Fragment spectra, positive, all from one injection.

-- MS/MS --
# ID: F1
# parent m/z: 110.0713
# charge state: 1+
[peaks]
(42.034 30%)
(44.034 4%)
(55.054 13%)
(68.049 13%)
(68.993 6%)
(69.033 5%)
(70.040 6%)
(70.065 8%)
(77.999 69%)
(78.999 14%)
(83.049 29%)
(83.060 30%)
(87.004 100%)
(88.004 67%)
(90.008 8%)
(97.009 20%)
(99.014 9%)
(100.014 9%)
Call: Mass differences fit HCN to 83.060. Best ion formula, uncertain: C5H8N3+. The call may need more than this one scan. The spectrum may be mixed. Retention time: 663 s. Collision energy 35.

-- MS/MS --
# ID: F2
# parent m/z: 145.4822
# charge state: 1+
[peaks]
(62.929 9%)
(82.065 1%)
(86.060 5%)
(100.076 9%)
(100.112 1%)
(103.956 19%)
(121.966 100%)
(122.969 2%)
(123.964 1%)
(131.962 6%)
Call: No annotation. Retention time: 755 s. Collision energy 35.

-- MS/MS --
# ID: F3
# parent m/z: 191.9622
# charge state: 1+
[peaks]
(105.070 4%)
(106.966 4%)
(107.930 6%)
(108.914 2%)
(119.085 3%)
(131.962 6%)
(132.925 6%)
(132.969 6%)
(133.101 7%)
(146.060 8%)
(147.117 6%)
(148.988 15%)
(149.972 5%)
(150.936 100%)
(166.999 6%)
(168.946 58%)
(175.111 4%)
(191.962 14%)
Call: Not annotated. Retention time: 861 s. Collision energy 35.

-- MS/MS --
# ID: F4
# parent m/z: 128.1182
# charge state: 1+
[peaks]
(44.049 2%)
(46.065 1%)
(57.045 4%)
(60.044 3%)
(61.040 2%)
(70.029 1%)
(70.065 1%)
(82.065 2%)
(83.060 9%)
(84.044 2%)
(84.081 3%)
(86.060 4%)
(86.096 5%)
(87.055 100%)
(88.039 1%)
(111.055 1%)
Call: Ion C6H14N3+, likely [M+H]+ of C6H13N3; structure open. Much of the strong signal is not assigned to this ion. Retention time: 663 s. Collision energy 35.

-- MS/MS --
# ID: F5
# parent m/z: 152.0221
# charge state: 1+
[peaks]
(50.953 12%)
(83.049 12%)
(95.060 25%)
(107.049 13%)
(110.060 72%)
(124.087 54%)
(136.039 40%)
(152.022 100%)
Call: Composition C4H7KN3O+; not identified further. This ion alone may not settle the call. Retention time: 786 s. Collision energy 35.

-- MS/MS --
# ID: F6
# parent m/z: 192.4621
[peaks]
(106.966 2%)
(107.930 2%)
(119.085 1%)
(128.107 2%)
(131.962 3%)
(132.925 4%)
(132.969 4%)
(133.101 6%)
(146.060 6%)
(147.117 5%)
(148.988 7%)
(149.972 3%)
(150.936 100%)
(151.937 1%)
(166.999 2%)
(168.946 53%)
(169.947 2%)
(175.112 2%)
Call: Not annotated. Retention time: 855 s. Collision energy 35.

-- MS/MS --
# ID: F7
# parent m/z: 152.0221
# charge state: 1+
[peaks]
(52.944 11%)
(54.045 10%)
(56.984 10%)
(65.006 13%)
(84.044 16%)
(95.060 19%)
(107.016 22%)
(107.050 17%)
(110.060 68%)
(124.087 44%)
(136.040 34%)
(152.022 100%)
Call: Composition C4H7KN3O+; not identified further. This ion alone may not settle the call. Retention time: 716 s. Collision energy 35.

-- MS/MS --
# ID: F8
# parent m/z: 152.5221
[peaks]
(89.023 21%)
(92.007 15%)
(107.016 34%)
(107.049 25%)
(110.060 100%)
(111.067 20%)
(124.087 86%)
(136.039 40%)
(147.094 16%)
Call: Unassigned. Retention time: 742 s. Collision energy 35.

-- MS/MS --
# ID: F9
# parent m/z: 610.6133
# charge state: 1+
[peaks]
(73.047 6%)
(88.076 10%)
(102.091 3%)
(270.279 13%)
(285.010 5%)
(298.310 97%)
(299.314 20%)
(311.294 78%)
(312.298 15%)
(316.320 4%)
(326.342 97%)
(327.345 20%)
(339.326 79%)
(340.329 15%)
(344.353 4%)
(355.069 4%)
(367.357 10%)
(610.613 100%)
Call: A weak lead: Cer 39:0;O2, C39H79NO3, [M+H]+. Retention time: 658 s. Collision energy 35.

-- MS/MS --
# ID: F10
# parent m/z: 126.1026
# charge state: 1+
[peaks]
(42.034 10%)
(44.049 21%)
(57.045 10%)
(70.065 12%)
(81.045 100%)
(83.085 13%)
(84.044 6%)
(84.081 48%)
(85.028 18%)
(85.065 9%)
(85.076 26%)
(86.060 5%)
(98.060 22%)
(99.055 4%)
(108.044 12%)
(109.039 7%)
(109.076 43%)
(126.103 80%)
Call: Mass differences fit NH3 to 109.076, C2H7N to 81.045. Ion C6H12N3+, likely [M+H]+ of C6H11N3; structure open. The spectrum may be mixed. Retention time: 663 s. Collision energy 35.

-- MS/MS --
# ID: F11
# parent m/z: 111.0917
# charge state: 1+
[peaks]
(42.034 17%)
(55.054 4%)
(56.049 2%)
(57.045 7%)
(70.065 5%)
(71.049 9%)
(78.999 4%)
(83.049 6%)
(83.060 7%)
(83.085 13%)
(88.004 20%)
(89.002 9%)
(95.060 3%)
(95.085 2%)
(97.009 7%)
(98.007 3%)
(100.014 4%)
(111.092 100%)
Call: Mass differences fit C2H4 to 83.060. Composition C6H11N2+; not identified further. The spectrum may be mixed. Retention time: 663 s. Collision energy 35.

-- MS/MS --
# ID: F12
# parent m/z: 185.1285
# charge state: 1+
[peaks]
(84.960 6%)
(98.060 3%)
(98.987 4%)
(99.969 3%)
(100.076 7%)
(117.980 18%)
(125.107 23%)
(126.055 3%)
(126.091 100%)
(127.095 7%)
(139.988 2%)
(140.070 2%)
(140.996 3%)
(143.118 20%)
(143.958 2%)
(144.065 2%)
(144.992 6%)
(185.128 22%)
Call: Mass differences fit C2H2O to 143.118, C2H4O2 to 125.107. Ion C9H17N2O2+, likely [M+H]+ of C9H16N2O2; structure open. Retention time: 854 s. Collision energy 35.
Chance of each structure for C9H16N2O2 [M+H]+: N-[3-(2-oxopyrrolidin-1-yl)propyl]acetamide, CC(=O)NCCCN1CCCC1=O: 0.26 | something else: 0.74

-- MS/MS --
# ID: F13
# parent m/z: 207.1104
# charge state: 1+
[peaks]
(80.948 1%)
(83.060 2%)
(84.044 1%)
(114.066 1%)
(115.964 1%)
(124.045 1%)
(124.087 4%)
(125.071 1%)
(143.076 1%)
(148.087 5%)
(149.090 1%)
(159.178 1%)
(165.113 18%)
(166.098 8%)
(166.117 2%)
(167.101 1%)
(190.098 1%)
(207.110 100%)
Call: Low-mass fragments fit 166.098 C8H12N3O+, 165.113 C8H13N4+, 148.087 C8H10N3+, 83.060 C4H7N2+. Retention time: 765 s. Collision energy 35.

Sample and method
MS platform: Thermo Orbitrap Exploris 480
Preparation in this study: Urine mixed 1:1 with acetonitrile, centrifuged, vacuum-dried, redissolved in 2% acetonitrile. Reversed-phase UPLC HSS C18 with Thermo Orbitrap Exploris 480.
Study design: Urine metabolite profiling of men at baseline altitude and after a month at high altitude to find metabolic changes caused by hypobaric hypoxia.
Run type: pooled QC
Run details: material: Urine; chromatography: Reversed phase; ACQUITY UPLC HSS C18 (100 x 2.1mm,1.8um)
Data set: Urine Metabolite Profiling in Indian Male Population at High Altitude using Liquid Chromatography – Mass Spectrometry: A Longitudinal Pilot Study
